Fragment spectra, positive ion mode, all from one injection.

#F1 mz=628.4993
1. 71.086 <56> C5H11+
2. 74.097 <43>
3. 85.102 <36>
4. 87.045 <51> C4H7O2+
5. 89.060 <999> C4H9O2+
6. 91.031 <34>
7. 95.086 <50> C7H11+
8. 99.044 <36>
9. 105.070 <35>
10. 123.117 <35>
11. 130.086 <89>
12. 131.070 <53> C6H11O3+
13. 133.086 <711> C6H13O3+
14. 177.112 <252> C8H17O4+
15. 193.063 <107>
16. 220.938 <43>
17. 220.953 <150>
18. 220.968 <57>
19. 220.979 <51>
20. 220.988 <59>
21. 220.999 <34>
22. 221.138 <43> C10H21O5+
23. 283.176 <33>
24. 313.274 <143> C19H37O3+
25. 371.228 <37>
26. 415.253 <498> C18H39O10+
27. 431.293 <179>
28. 628.501 <42> C32H70NO10+ precursor
Result: [M+NH4]+ of C32H66O10; a weak lead is CCCCCCCCCCCCCCOCCOCCOCCOCCOCCOCCOCCOCCOCCO or something close to it. tR 680 s.
Possible structures for C32H66O10 [M+NH4]+ (probability): CCCCCCCCCCCCCCOCCOCCOCCOCCOCCOCCOCCOCCOCCO 0.60; not listed 0.40

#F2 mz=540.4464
1. 74.097 <29>
2. 85.102 <22>
3. 87.045 <27>
4. 89.060 <999>
5. 95.086 <27>
6. 107.070 <26>
7. 107.086 <21>
8. 109.102 <52> C8H13+
9. 127.112 <29>
10. 130.086 <91>
11. 133.086 <756>
12. 177.112 <218>
13. 195.122 <22>
14. 209.154 <34>
15. 220.948 <30>
16. 220.965 <70>
17. 220.979 <27>
18. 220.990 <30>
19. 220.999 <28>
20. 221.138 <43>
21. 239.148 <47>
22. 256.263 <77> C16H34NO+
23. 283.175 <37>
24. 283.264 <24>
25. 311.294 <46>
26. 327.201 <751> C14H31O8+
27. 540.446 <46> C28H62NO8+ precursor
Result: [M+NH4]+ of C28H58O8; a weak lead is CCCCCCCCCCCCCCOCCOCCOCCOCCOCCOCCOCCO or something close to it. Likely class: Organooxygen compounds. tR 681 s.
Possible structures for C28H58O8 [M+NH4]+ (probability): CCCCCCCCCCCCCCOCCOCCOCCOCCOCCOCCOCCO 0.58; not listed 0.42

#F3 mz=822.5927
1. 57.071 <86> C4H9+
2. 67.055 <82> C5H7+
3. 71.086 <84> C5H11+
4. 81.070 <103> C6H9+
5. 83.086 <72> C6H11+
6. 85.102 <67> C6H13+
7. 93.070 <36>
8. 95.086 <99> C7H11+
9. 97.102 <47> C7H13+
10. 107.086 <30>
11. 109.101 <109> C8H13+
12. 123.117 <28>
13. 135.117 <33>
14. 149.132 <45> C11H17+
15. 173.117 <43> C9H17O3+
16. 220.945 <53>
17. 227.128 <35>
18. 229.143 <192> C12H21O4+
19. 239.237 <32>
20. 269.175 <113> C15H25O4+
21. 277.216 <93> C18H29O2+
22. 313.273 <999> C19H37O3+
23. 351.252 <89>
24. 369.263 <56>
25. 467.373 <295> C28H51O5+
26. 507.404 <463>
27. 589.482 <179>
28. 607.493 <99>
Result: C43H84NO13+; most likely C43H80O13 as [M+NH4]+. No structure assigned. tR 682 s.

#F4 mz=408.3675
1. 57.071 <171> C4H9+
2. 59.050 <73> C3H7O+
3. 69.070 <27>
4. 71.086 <188> C5H11+
5. 83.086 <20>
6. 85.102 <145> C6H13+
7. 87.045 <22>
8. 89.060 <707>
9. 99.117 <25>
10. 103.076 <44> C5H11O2+
11. 107.071 <71> C4H11O3+
12. 130.086 <63>
13. 131.107 <32>
14. 133.086 <346>
15. 151.097 <59> C6H15O4+
16. 177.112 <64>
17. 195.123 <999> C8H19O5+
18. 220.945 <62>
19. 257.247 <37>
20. 271.263 <40>
21. 315.289 <30>
22. 334.274 <111>
23. 391.342 <116> C22H47O5+ loss of NH3
24. 408.361 <27>
Result: [M+NH4]+ of C22H46O5; a weak lead is 2-[2-[2-(2-tetradecoxyethoxy)ethoxy]ethoxy]ethanol, CCCCCCCCCCCCCCOCCOCCOCCOCCO or something close to it. Likely class: Organooxygen compounds. tR 683 s.
Possible structures for C22H46O5 [M+NH4]+ (probability): 2-[2-[2-(2-tetradecoxyethoxy)ethoxy]ethoxy]ethanol, CCCCCCCCCCCCCCOCCOCCOCCOCCO 0.60; not listed 0.40

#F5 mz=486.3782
1. 55.055 <34>
2. 57.071 <60> C4H9+
3. 69.070 <60> C5H9+
4. 71.086 <79> C5H11+
5. 74.097 <35>
6. 79.917 <32>
7. 81.070 <40> C6H9+
8. 83.086 <212> C6H11+
9. 85.102 <51> C6H13+
10. 93.070 <31>
11. 95.086 <119> C7H11+
12. 97.102 <36>
13. 109.101 <58> C8H13+
14. 111.081 <223> C7H11O+
15. 121.065 <37>
16. 128.107 <249> C7H14NO+
17. 138.091 <83> C8H12NO+
18. 139.075 <479> C8H11O2+
19. 156.102 <718> C8H14NO2+
20. 157.086 <60> C8H13O3+
21. 174.112 <528> C8H16NO3+
22. 175.096 <62> C8H15O4+
23. 213.112 <89> C11H17O4+
24. 215.032 <789>
25. 230.138 <172>
26. 301.704 <60>
27. 313.273 <340>
28. 468.368 <999> C27H50NO5+ loss of H2O
Result: C27H52NO6+; most likely C27H51NO6 as [M+H]+. No structure assigned. tR 683 s.

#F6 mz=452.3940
1. 57.071 <62> C4H9+
2. 71.086 <67> C5H11+
3. 85.102 <57> C6H13+
4. 89.060 <841>
5. 107.071 <24>
6. 130.086 <78>
7. 133.086 <647>
8. 151.096 <62> C6H15O4+
9. 177.112 <109>
10. 195.123 <43> C8H19O5+
11. 216.776 <147>
12. 216.790 <45>
13. 239.149 <999> C10H23O6+
14. 435.369 <21>
Result: Likely CCCCCCCCCCCCCCOCCOCCOCCOCCOCCO or a close isomer (C24H50O6, [M+NH4]+). tR 684 s.
Possible structures for C24H50O6 [M+NH4]+ (probability): CCCCCCCCCCCCCCOCCOCCOCCOCCOCCO 0.74; not listed 0.26

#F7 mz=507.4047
1. 55.055 <38> C4H7+
2. 57.071 <187> C4H9+
3. 67.055 <196> C5H7+
4. 69.070 <76> C5H9+
5. 71.086 <177> C5H11+
6. 79.055 <68> C6H7+
7. 81.070 <361> C6H9+
8. 83.086 <162> C6H11+
9. 85.102 <120> C6H13+
10. 91.055 <61> C7H7+
11. 93.070 <173> C7H9+
12. 95.086 <221> C7H11+
13. 97.102 <77> C7H13+
14. 107.086 <109> C8H11+
15. 109.102 <133> C8H13+
16. 121.101 <101> C9H13+
17. 123.117 <77> C9H15+
18. 131.085 <42> C10H11+
19. 133.101 <52> C10H13+
20. 135.117 <72> C10H15+
21. 149.132 <110> C11H17+
22. 159.117 <40> C12H15+
23. 179.106 <85> C11H15O2+
24. 195.138 <66> C12H19O2+
25. 217.043 <83>
26. 217.056 <338>
27. 239.237 <53> C16H31O+
28. 507.404 <999> C31H55O5+ precursor
Result: Ion formula probably C31H55O5+. tR 685 s.

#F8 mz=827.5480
1. 58.911 <18>
2. 61.029 <34> C2H5O2+
3. 71.086 <19> C5H11+
4. 73.029 <25> C3H5O2+
5. 74.926 <16>
6. 81.070 <24> C6H9+
7. 83.086 <22> C6H11+
8. 85.029 <51> C4H5O2+
9. 91.039 <29> C3H7O3+
10. 94.090 <15>
11. 95.086 <28> C7H11+
12. 97.029 <34> C5H5O2+
13. 101.024 <17>
14. 101.906 <17>
15. 124.061 <18>
16. 127.039 <20> C6H7O3+
17. 216.846 <301>
18. 243.085 <31> C9H16NaO6+
19. 313.274 <69> C19H37O3+
20. 353.230 <134> C18H34NaO5+
21. 497.308 <468> C25H46NaO8+
22. 571.308 <217> C27H48NaO11+
23. 743.817 <22>
24. 758.102 <19>
25. 827.549 <999> C43H80NaO13+ precursor
Result: Ion formula probably C43H80NaO13+. tR 685 s.

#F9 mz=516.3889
1. 55.055 <47> C4H7+
2. 57.071 <40> C4H9+
3. 67.055 <67> C5H7+
4. 69.071 <96> C5H9+
5. 71.086 <35>
6. 81.070 <93> C6H9+
7. 83.086 <126> C6H11+
8. 93.070 <74> C7H9+
9. 95.086 <72> C7H11+
10. 97.102 <241> C7H13+
11. 107.086 <66> C8H11+
12. 109.101 <59> C8H13+
13. 121.101 <49> C9H13+
14. 125.096 <360> C8H13O+
15. 135.117 <40> C10H15+
16. 153.091 <41> C9H13O2+
17. 171.102 <90> C9H15O3+
18. 189.112 <349> C9H17O4+
19. 220.955 <104>
20. 220.971 <48>
21. 220.982 <63>
22. 220.992 <46>
23. 221.001 <37>
24. 227.127 <869> C12H19O4+
25. 237.221 <43>
26. 245.138 <553> C12H21O5+
27. 311.258 <670> C19H35O3+
28. 481.352 <999> C28H49O6+ loss of H2O + NH3
Result: Ion formula probably C28H54NO7+. tR 686 s.

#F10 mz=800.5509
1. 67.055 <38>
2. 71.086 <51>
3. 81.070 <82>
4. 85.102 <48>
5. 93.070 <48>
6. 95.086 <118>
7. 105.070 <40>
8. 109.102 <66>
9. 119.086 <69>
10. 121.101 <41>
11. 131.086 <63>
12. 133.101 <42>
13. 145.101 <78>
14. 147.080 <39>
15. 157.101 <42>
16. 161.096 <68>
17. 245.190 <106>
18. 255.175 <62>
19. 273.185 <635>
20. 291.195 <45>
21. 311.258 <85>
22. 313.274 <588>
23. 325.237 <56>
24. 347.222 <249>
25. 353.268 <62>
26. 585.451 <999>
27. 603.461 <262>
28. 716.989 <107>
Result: Low-mass fragments fit 161.096 C11H13O+, 145.101 C11H13+, 131.086 C10H11+, 119.086 C9H11+, 109.102 C8H13+, 95.086 C7H11+, 81.070 C6H9+. Formula: undetermined. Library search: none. tR 687 s.

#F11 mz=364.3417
1. 55.055 <60> C4H7+
2. 57.071 <379> C4H9+
3. 59.050 <96> C3H7O+
4. 69.053 <35>
5. 69.071 <104> C5H9+
6. 71.086 <362> C5H11+
7. 75.976 <33>
8. 83.086 <181> C6H11+
9. 85.102 <230> C6H13+
10. 89.060 <722>
11. 93.070 <40> C7H9+
12. 95.086 <92> C7H11+
13. 97.102 <63> C7H13+
14. 100.076 <47>
15. 100.112 <100>
16. 103.076 <155> C5H11O2+
17. 109.101 <52> C8H13+
18. 111.117 <35>
19. 130.086 <78>
20. 133.086 <89>
21. 135.117 <49> C10H15+
22. 151.096 <999> C6H15O4+
23. 169.195 <46> C12H25+
24. 265.252 <35>
25. 271.262 <55>
26. 282.279 <63> C18H36NO+ loss of C2H10O3
27. 346.273 <61>
28. 347.316 <85> C20H43O4+ loss of NH3
Result: [M+NH4]+ of C20H42O4; a weak lead is 2-[2-(2-tetradecoxyethoxy)ethoxy]ethanol, CCCCCCCCCCCCCCOCCOCCOCCO or something close to it. Likely class: Organooxygen compounds. tR 690 s.
Possible structures for C20H42O4 [M+NH4]+ (probability): 2-[2-(2-tetradecoxyethoxy)ethoxy]ethanol, CCCCCCCCCCCCCCOCCOCCOCCO 0.51; not listed 0.49

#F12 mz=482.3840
1. 55.055 <29>
2. 57.071 <63> C4H9+
3. 67.055 <47> C5H7+
4. 69.071 <24>
5. 71.086 <61> C5H11+
6. 79.055 <46> C6H7+
7. 81.070 <50> C6H9+
8. 83.086 <74> C6H11+
9. 85.102 <32>
10. 89.060 <31>
11. 93.070 <24>
12. 95.086 <54> C7H11+
13. 97.102 <131> C7H13+
14. 107.086 <186> C8H11+
15. 109.102 <41> C8H13+
16. 124.112 <88> C8H14N+
17. 125.096 <191> C8H13O+
18. 135.080 <128> C9H11O+
19. 142.123 <98> C8H16NO+
20. 152.107 <61> C9H14NO+
21. 153.091 <124> C9H13O2+
22. 170.118 <999> C9H16NO2+
23. 188.128 <56> C9H18NO3+
24. 189.112 <23>
25. 215.000 <78>
26. 283.175 <24>
27. 311.258 <24>
28. 482.384 <562> C28H52NO5+ precursor
Result: Ion formula probably C28H52NO5+. Another ion of the same compound would help confirm this. tR 690 s.

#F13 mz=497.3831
1. 55.055 <53> C4H7+
2. 57.071 <149> C4H9+
3. 67.055 <56> C5H7+
4. 69.070 <45> C5H9+
5. 71.086 <145> C5H11+
6. 79.055 <20> C6H7+
7. 81.070 <113> C6H9+
8. 83.086 <141> C6H11+
9. 85.102 <93> C6H13+
10. 89.060 <28>
11. 95.086 <144> C7H11+
12. 97.102 <319> C7H13+
13. 107.086 <105> C8H11+
14. 109.101 <74> C8H13+
15. 111.081 <25> C7H11O+
16. 123.117 <36> C9H15+
17. 125.060 <20> C7H9O2+
18. 125.096 <405> C8H13O+
19. 135.080 <89> C9H11O+
20. 153.054 <18> C8H9O3+
21. 153.091 <74> C9H13O2+
22. 157.122 <40> C9H17O2+
23. 171.101 <25> C9H15O3+
24. 203.128 <275> C10H19O4+
25. 239.236 <53>
26. 313.274 <17> C19H37O3+
27. 451.340 <45>
28. 497.383 <999> C29H53O6+ precursor
Result: Ion formula probably C29H53O6+. tR 694 s.

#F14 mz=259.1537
1. 55.055 <131> C4H7+
2. 64.979 <48>
3. 67.055 <94> C5H7+
4. 67.960 <56>
5. 69.034 <66> C4H5O+
6. 81.070 <71> C6H9+
7. 83.086 <166> C6H11+
8. 93.070 <59> C7H9+
9. 97.102 <572> C7H13+
10. 107.086 <199> C8H11+
11. 118.987 <49>
12. 120.877 <41>
13. 125.096 <926> C8H13O+
14. 130.087 <53>
15. 135.080 <66> C9H11O+
16. 153.091 <145> C9H13O2+
17. 171.101 <93> C9H15O3+ loss of C4H8O2
18. 189.112 <400> C9H17O4+ loss of C4H6O
19. 203.128 <444> C10H19O4+ loss of C3H4O
20. 214.095 <90>
21. 259.154 <999> C13H23O5+ precursor
Result: C13H23O5+; most likely C13H22O5 as [M+H]+. No structure assigned. tR 694 s.
Possible structures for C13H22O5 [M+H]+ (probability): COC(=O)CCCCCCCC(=O)OCC1CO1 (in silico) 0.05; 9-[(3-methyloxiran-2-yl)methoxy]-9-oxononanoic acid, CC1OC1COC(=O)CCCCCCCC(=O)O 0.04; 10-(oxiran-2-ylmethoxy)-10-oxodecanoic acid, O=C(O)CCCCCCCCC(=O)OCC1CO1 0.03; not listed 0.88

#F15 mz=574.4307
1. 55.055 <27>
2. 57.071 <79> C4H9+
3. 67.055 <44> C5H7+
4. 69.070 <43> C5H9+
5. 71.086 <72> C5H11+
6. 74.097 <29>
7. 81.070 <79> C6H9+
8. 83.086 <66> C6H11+
9. 85.102 <68> C6H13+
10. 95.086 <117> C7H11+
11. 109.101 <46> C8H13+
12. 111.117 <46> C8H15+
13. 121.101 <208> C9H13+
14. 135.117 <75> C10H15+
15. 139.112 <135> C9H15O+
16. 145.101 <38>
17. 163.111 <133> C11H15O+
18. 181.122 <67> C11H17O2+
19. 185.117 <47> C10H17O3+
20. 216.062 <210> C9H12O6+•
21. 216.076 <186>
22. 227.128 <147> C12H19O4+
23. 239.236 <37>
24. 245.138 <506> C12H21O5+
25. 257.247 <26>
26. 301.164 <378> C15H25O6+
27. 313.273 <999> C19H37O3+
28. 539.394 <973> C31H55O7+ loss of H2O + NH3
Result: Ion formula probably C31H60NO8+. tR 696 s.

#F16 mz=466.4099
1. 57.071 <850> C4H9+
2. 59.050 <547> C3H7O+
3. 69.070 <198> C5H9+
4. 71.086 <999> C5H11+
5. 83.086 <107> C6H11+
6. 85.102 <939> C6H13+
7. 87.081 <106> C5H11O+
8. 89.060 <628>
9. 97.102 <122> C7H13+
10. 99.117 <175> C7H15+
11. 103.076 <304> C5H11O2+
12. 111.117 <86> C8H15+
13. 117.091 <189> C6H13O2+
14. 130.086 <60>
15. 131.107 <161> C7H15O2+
16. 133.086 <98>
17. 135.117 <57> C10H15+
18. 141.164 <72> C10H21+
19. 165.091 <100> C10H13O2+
20. 169.195 <69> C12H25+
21. 239.149 <128> C10H23O6+
22. 257.247 <134>
23. 271.263 <329>
24. 315.289 <218>
25. 329.304 <58>
26. 346.311 <198>
27. 406.330 <122>
28. 449.383 <289>
Result: [M+NH4]+ of C25H52O6; a weak lead is CCCCCCCCCCCCCCCOCCOCCOCCOCCOCCO or something close to it. tR 698 s.
Possible structures for C25H52O6 [M+NH4]+ (probability): CCCCCCCCCCCCCCCOCCOCCOCCOCCOCCO 0.12; CCCCCCCCCCCCCOCC(C)OCC(C)OCCOCCOCCO 0.05; not listed 0.83

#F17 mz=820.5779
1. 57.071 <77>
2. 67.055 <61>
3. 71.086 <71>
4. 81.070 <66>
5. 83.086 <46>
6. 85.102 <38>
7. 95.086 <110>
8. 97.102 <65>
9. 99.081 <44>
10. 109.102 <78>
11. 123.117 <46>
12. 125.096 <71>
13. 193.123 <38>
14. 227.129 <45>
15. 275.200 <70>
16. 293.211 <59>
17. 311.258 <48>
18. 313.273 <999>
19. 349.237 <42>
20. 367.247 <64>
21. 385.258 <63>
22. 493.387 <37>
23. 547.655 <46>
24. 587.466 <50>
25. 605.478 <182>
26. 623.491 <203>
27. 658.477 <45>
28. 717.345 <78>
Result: Low-mass fragments fit 125.096 C8H13O+, 109.102 C8H13+, 97.102 C7H13+, 95.086 C7H11+, 81.070 C6H9+, 71.086 C5H11+. Formula: undetermined. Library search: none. tR 698 s.

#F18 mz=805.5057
1. 57.071 <70> C4H9+
2. 81.070 <90> C6H9+
3. 95.086 <82> C7H11+
4. 97.029 <57> C5H5O2+
5. 97.101 <65> C7H13+
6. 109.101 <60> C8H13+
7. 220.924 <52>
8. 220.940 <273>
9. 220.955 <86> C3H2NaO10+
10. 220.967 <133>
11. 220.977 <124> C2H5O12+
12. 220.988 <60>
13. 239.237 <77> C16H31O+
14. 293.323 <52>
15. 311.259 <79> C19H35O3+
16. 313.273 <135>
17. 314.277 <64>
18. 331.188 <85>
19. 337.773 <52>
20. 497.308 <460> C25H46NaO8+
21. 542.089 <55>
22. 549.268 <79> C27H42NaO10+
23. 569.329 <58> C28H50NaO10+
24. 590.483 <94>
25. 608.457 <74>
26. 695.433 <75>
27. 755.589 <77>
28. 805.505 <999> C43H74NaO12+ precursor
Result: C43H74NaO12+; most likely C43H74O12 as [M+Na]+. No structure assigned. A better scan would help confirm this. tR 699 s.

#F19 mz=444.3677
1. 57.071 <131> C4H9+
2. 67.055 <67> C5H7+
3. 71.086 <57> C5H11+
4. 81.070 <124> C6H9+
5. 83.086 <75> C6H11+
6. 93.070 <79> C7H9+
7. 95.086 <195> C7H11+
8. 97.102 <80> C7H13+
9. 109.101 <102> C8H13+
10. 121.101 <146> C9H13+
11. 123.117 <105> C9H15+
12. 135.117 <73> C10H15+
13. 141.091 <61> C8H13O2+
14. 141.127 <249> C9H17O+
15. 153.127 <134> C10H17O+
16. 155.107 <94> C9H15O2+
17. 183.138 <347> C11H19O2+
18. 243.211 <60> C18H27+
19. 251.200 <71>
20. 251.236 <77>
21. 261.221 <80>
22. 263.128 <52>
23. 279.232 <999>
24. 283.226 <60>
25. 311.258 <647> C19H35O3+
26. 375.150 <61>
27. 398.342 <150>
28. 426.337 <103>
Result: C25H50NO5+; most likely C25H46O5 as [M+NH4]+. No structure assigned. A better scan would help confirm this. tR 699 s.

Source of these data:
Source given for the study: environmental samples
Study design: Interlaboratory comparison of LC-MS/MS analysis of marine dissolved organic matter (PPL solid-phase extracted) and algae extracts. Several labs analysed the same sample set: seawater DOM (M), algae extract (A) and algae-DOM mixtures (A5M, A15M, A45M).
Run details: material: algae extract; method: laboratory 8; extract: PPL solid-phase extraction
Study: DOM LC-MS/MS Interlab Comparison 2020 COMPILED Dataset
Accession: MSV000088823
